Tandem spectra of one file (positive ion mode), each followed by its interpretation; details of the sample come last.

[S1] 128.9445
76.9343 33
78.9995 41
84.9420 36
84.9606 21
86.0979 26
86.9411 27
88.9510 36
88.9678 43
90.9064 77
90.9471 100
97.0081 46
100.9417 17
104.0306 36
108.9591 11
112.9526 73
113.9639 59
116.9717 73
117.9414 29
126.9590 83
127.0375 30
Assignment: Likely inorganic or metal-containing ion. Estimated probability 0.65. It comes off at 899 s.

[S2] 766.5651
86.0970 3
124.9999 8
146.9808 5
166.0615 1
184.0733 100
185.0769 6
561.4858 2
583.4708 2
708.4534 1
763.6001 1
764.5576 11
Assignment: Tentatively the lipid PC O-36:6 (C44H78NO7P, [M+H]+). What was isolated is the M+2 isotope of that ion. Estimated probability 0.51. It comes off at 629 s.

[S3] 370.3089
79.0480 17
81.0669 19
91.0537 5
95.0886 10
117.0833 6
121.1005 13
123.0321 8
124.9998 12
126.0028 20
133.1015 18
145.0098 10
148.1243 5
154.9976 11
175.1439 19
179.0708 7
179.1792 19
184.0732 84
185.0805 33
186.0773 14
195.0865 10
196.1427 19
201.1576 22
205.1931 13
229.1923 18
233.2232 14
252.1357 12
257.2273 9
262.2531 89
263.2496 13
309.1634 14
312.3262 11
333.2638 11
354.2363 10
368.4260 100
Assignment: Fragments with one fitting formula: 133.1015 C10H13+, 121.1005 C9H13+, 91.0537 C7H7+. No confident formula. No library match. It comes off at 761 s.

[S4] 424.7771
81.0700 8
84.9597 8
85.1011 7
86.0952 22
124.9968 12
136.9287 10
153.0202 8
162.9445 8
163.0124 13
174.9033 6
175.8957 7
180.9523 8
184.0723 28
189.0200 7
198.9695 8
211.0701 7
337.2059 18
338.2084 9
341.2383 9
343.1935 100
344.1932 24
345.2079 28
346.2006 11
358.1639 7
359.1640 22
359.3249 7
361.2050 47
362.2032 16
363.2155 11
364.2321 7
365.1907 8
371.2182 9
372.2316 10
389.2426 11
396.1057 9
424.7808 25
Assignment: Fragments with one fitting formula: 85.1011 C6H13+, 81.0700 C6H9+. No confident formula. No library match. It comes off at 888 s.

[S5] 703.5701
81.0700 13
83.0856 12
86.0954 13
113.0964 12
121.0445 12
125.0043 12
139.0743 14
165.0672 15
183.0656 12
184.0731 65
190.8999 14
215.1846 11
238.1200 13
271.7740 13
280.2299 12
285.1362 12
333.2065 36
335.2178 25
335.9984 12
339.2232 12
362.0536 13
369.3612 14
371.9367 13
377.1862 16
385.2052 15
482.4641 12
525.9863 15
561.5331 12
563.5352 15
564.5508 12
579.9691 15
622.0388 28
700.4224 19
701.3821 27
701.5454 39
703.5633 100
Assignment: Fragments with one fitting formula: 113.0964 C7H13O+, 83.0856 C6H11+, 81.0700 C6H9+. No confident formula. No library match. It comes off at 855 s.

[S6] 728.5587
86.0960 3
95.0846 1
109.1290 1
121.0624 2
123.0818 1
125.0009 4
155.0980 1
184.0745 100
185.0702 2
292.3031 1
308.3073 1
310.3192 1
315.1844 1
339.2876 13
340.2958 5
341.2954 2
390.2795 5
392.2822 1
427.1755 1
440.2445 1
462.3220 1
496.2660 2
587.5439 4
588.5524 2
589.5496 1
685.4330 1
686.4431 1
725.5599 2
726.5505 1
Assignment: Ion formula C41H79NO7P+; adduct and structure open. This scan alone may not settle the call. It comes off at 791 s.

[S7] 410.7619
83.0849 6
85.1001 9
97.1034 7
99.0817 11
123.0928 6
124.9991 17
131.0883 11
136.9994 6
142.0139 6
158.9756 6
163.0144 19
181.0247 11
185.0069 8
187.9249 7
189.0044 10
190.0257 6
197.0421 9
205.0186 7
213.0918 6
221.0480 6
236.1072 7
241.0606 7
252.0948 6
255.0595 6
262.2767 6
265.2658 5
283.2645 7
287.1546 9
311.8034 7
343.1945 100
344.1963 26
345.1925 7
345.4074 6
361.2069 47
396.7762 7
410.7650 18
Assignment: Fragments with one fitting formula: 142.0139 C5H4NO4+, 83.0849 C6H11+. No confident formula. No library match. It comes off at 655 s.

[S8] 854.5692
79.0580 2
81.0726 2
85.0639 2
86.0942 6
121.1013 4 C9H13+
124.9994 8
128.0593 2
146.9816 8 C2H5NaO4P+
184.0737 100
185.0798 3
186.1299 2
240.1024 2
315.9355 2
339.2899 3
348.3631 2
385.6868 2
478.3373 5
503.3374 2
513.2395 3
532.6675 2
543.9587 2
599.5043 2
671.4993 11
672.5030 3
673.4962 4
795.5044 3
796.4881 2
809.0021 3
835.5889 3
836.6360 8
837.6104 5
838.6252 2
850.6583 5
851.5697 2
851.6519 3
854.5632 22 C48H82NNaO8P+ precursor
Assignment: Ion formula C48H82NNaO8P+; adduct and structure open. Likely class: Glycerophospholipids. This scan alone may not settle the call. Estimated probability 0.95. It comes off at 645 s.

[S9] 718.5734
95.0491 8 C6H7O+
97.0634 6
118.0875 5
121.1039 7
124.0890 8
124.9903 5
167.0599 5
172.0107 4
173.9781 4
184.0750 100 C12H10NO+
186.0669 5
195.1002 9
197.0761 5
210.0938 6
240.0992 5 C8H19NO5P+
252.1291 6
253.1027 5
257.1074 5
269.1401 8
282.2835 5
299.0349 4
301.0199 5
339.1648 4
383.1299 10
391.7978 5
454.2401 5
489.2253 5
496.2086 5
529.2531 5
537.3829 5
605.3849 5
614.4163 5
636.3676 5
673.7948 5
716.7051 8
718.5798 28 C40H81NO7P+ precursor
Assignment: Likely the lipid PC O-32:1 (C40H80NO7P, [M+H]+). Estimated probability 0.75. It comes off at 857 s.

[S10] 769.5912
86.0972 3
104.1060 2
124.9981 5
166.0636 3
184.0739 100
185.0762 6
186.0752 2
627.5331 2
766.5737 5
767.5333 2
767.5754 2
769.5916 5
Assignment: Likely the lipid PC O-36:4 (C44H82NO7P, [M+H]+). What was isolated is the M+1 isotope of that ion. Estimated probability 0.72. It comes off at 615 s.

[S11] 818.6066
81.0695 2
85.1046 1
86.0959 6 C5H12N+
87.0991 1
97.0988 1
104.1089 1
124.9987 7
146.9813 4
184.0736 100 C5H15NO4P+
185.0779 11
187.0841 2
296.6864 1
355.0644 1
502.3290 1
611.5396 2
633.5427 1
757.5034 2
758.5018 1
814.5535 2
814.6802 5
815.5649 1
815.6281 3
815.6908 2
816.5842 7
816.7086 3
818.6053 13 C48H85NO7P+ precursor
Assignment: Tentatively the lipid PC O-40:7 (C48H84NO7P, [M+H]+). This scan alone may not settle the call. Estimated probability 0.69. It comes off at 800 s.

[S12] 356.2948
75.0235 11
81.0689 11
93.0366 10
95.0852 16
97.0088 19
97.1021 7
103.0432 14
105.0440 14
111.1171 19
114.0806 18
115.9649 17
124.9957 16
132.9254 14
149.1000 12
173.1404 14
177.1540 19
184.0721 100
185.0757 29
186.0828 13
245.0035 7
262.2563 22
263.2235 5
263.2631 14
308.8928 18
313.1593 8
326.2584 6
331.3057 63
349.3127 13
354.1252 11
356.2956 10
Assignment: Fragments with one fitting formula: 111.1171 C8H15+, 105.0440 C6H5N2+, 95.0852 C7H11+. No confident formula. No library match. It comes off at 610 s.

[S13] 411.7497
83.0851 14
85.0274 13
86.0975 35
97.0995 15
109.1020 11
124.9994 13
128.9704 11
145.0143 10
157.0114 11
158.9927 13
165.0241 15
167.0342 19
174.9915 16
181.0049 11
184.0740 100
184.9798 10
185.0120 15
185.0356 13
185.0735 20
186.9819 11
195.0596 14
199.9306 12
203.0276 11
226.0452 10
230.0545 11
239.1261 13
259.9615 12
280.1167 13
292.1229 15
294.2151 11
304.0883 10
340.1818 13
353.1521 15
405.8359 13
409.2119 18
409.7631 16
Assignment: Fragments with one fitting formula: 109.1020 C8H13+, 83.0851 C6H11+. No confident formula. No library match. It comes off at 733 s.

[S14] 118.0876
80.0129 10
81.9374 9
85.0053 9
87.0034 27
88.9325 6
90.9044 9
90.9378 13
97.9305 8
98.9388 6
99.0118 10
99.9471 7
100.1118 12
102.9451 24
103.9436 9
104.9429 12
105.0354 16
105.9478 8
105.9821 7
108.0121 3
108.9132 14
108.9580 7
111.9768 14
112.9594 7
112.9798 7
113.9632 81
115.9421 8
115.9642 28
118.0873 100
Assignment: No confident formula. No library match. It comes off at 901 s.

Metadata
Acquired on: maXis 4G
Run type: blank
Title: Nobel twin study blood plasma
MassIVE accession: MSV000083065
